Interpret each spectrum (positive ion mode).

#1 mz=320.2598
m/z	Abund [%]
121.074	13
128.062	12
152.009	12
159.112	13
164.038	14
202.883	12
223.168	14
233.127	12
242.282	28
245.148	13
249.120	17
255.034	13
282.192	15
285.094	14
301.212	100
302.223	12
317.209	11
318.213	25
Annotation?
Ion formula probably C20H34NO2+. A better scan would help confirm this. tR 5.2 min.

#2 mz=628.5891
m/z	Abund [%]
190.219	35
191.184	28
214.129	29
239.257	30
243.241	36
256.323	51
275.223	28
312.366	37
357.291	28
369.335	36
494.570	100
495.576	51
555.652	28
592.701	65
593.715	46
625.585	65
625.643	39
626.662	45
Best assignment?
Ion formula probably C38H78NO5+. tR 11.2 min.

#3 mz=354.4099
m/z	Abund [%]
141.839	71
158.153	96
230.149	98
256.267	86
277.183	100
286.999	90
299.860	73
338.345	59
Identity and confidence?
Ion formula probably C24H52N+. tR 11.6 min.

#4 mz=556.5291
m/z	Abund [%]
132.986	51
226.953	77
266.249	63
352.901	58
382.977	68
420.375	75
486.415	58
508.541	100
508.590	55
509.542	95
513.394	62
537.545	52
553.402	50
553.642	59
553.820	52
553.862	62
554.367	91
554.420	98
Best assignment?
Ion formula probably C34H70NO4+. tR 11.7 min.

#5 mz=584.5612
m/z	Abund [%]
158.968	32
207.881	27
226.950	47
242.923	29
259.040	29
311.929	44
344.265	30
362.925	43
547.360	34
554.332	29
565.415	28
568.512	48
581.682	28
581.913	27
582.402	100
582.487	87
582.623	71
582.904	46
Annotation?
Ion formula probably C36H74NO4+. tR 11.7 min.

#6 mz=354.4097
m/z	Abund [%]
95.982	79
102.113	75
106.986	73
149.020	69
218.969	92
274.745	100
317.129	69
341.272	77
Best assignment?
Ion formula probably C24H52N+. Much of the strong signal is not assigned to this ion. tR 12.1 min.

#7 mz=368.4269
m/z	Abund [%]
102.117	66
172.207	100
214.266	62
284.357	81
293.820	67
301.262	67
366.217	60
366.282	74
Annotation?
Ion formula probably C25H54N+. Much of the strong signal is not assigned to this ion. tR 12.2 min.

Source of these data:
Organism or sample type: Cyanobacteria
MS platform: maXis
Preparation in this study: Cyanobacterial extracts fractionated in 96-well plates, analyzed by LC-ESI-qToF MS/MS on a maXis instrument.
Method: LC-ESI-qToF MS/MS, maXis
Title: Cyanobacteria
